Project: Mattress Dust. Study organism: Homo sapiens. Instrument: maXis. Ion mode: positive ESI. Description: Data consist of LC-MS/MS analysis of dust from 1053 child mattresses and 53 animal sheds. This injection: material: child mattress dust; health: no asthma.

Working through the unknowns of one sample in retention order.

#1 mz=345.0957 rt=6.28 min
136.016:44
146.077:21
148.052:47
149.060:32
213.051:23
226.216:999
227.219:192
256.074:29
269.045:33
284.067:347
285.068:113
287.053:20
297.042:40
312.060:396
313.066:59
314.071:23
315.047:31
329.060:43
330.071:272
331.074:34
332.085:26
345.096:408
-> C18H17O7+; most likely C18H16O7 as [M+H]+. No structure assigned.

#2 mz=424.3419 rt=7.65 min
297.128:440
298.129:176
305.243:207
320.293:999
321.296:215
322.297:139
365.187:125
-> The ion is C25H46NO4+. A better scan would help confirm this. Some main peaks are unassigned, so the spectrum may be mixed.

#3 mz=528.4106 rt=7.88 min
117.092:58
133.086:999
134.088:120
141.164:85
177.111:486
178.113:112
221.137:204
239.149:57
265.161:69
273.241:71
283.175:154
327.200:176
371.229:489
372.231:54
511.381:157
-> Tentatively CCCCCCCCCCOCCOCCOCCOCCOCCOCCOCCOCCO or a related isomer (C26H54O9, [M+NH4]+). Likely class: Organooxygen compounds. Confidence 0.50.
Peaks: 117.092 C6H13O2+ | 141.164 C10H21+ | 221.137 C10H21O5+ | 239.149 C10H23O6+ | 273.241 C16H33O3+ | 283.175 C12H27O7+ | 327.200 C14H31O8+ | 371.229 C16H35O9+ | 511.381 C26H55O9+
Ranked candidates for C26H54O9 [M+NH4]+: CCCCCCCCCCOCCOCCOCCOCCOCCOCCOCCOCCO, p=0.50 | CC(C)CCCCCCCOCCOCCOCCOCCOCCOCCOCCOCCO, p=0.04 | other, p=0.46

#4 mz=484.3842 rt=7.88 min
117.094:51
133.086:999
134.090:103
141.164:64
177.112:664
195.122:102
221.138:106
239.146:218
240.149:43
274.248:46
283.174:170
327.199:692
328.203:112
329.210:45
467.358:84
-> Tentatively CCCCCCCCCCOCCOCCOCCOCCOCCOCCOCCO or a related isomer (C24H50O8, [M+NH4]+). Likely class: Organooxygen compounds. Confidence 0.53.
Peaks: 141.164 C10H21+ | 195.122 C8H19O5+ | 221.138 C10H21O5+ | 239.146 C10H23O6+ | 283.174 C12H27O7+ | 327.199 C14H31O8+ | 467.358 C24H51O8+
Ranked candidates for C24H50O8 [M+NH4]+: CCCCCCCCCCOCCOCCOCCOCCOCCOCCOCCO, p=0.53 | CC(C)CCCCCCCOCCOCCOCCOCCOCCOCCOCCO, p=0.04 | other, p=0.43

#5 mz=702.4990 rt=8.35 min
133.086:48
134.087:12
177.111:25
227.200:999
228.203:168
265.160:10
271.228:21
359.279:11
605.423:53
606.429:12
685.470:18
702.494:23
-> Likely CCCCCCCCCCCC(=O)OCCOCCOCCOCCOCCOCCOCCOCCOCCOCCOCCO or a close isomer (C34H68O13, [M+NH4]+). Confidence 0.75.
Peaks: 227.200 C14H27O2+ | 605.423 C32H61O10+ | 702.494 C34H72NO13+ precursor
Ranked candidates for C34H68O13 [M+NH4]+: CCCCCCCCCCCC(=O)OCCOCCOCCOCCOCCOCCOCCOCCOCCOCCOCCO, p=0.75 | other, p=0.25

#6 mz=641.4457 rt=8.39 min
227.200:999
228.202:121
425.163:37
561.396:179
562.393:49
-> Likely CCCCCCCCCCCC(=O)OCCOCCOCCOCCOCCOCCOCCOCCOCCOCCO or a close isomer (C32H64O12, [M+H]+). Likely class: Fatty Acyls. Confidence 0.76.
Peaks: 227.200 C14H27O2+ | 561.396 C30H57O9+
Ranked candidates for C32H64O12 [M+H]+: CCCCCCCCCCCC(=O)OCCOCCOCCOCCOCCOCCOCCOCCOCCOCCO, p=0.76 | other, p=0.24

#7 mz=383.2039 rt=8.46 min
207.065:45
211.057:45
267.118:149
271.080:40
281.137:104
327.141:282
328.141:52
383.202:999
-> Likely Tributyl citrate, CCCCOC(=O)CC(O)(CC(=O)OCCCC)C(=O)OCCCC (C18H32O7, [M+Na]+). Likely class: Carboxylic acids and derivatives. Confidence 0.86.
Peaks: 211.057 C8H12NaO5+ | 267.118 C12H20NaO5+ | 271.080 C10H16NaO7+ | 327.141 C14H24NaO7+ | 383.202 C18H32NaO7+ precursor
Ranked candidates for C18H32O7 [M+Na]+: Tributyl citrate, CCCCOC(=O)CC(O)(CC(=O)OCCCC)C(=O)OCCCC, p=0.86 | tris(2-methylpropyl) 2-hydroxypropane-1,2,3-tricarboxylate, CC(C)COC(=O)CC(O)(CC(=O)OCC(C)C)C(=O)OCC(C)C, p=0.06 | other, p=0.08

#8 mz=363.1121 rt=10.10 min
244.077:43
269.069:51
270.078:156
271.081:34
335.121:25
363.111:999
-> Tentatively 2-[4-(1,3-benzoxazol-2-yl)naphthalen-1-yl]-1,3-benzoxazole, c1ccc2oc(-c3ccc(-c4nc5ccccc5o4)c4ccccc34)nc2c1 (C24H14N2O2, [M+H]+). Confidence 0.52.
Peaks: 244.077 C17H10NO+ | 335.121 C23H15N2O+ | 363.111 C24H15N2O2+ precursor
Ranked candidates for C24H14N2O2 [M+H]+: 2-[4-(1,3-benzoxazol-2-yl)naphthalen-1-yl]-1,3-benzoxazole, c1ccc2oc(-c3ccc(-c4nc5ccccc5o4)c4ccccc34)nc2c1, p=0.52 | other, p=0.48

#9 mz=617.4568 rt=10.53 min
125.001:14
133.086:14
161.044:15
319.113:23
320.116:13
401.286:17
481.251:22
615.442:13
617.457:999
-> Best ion formula, uncertain: C32H66NaO9+. This ion alone may not settle the call.
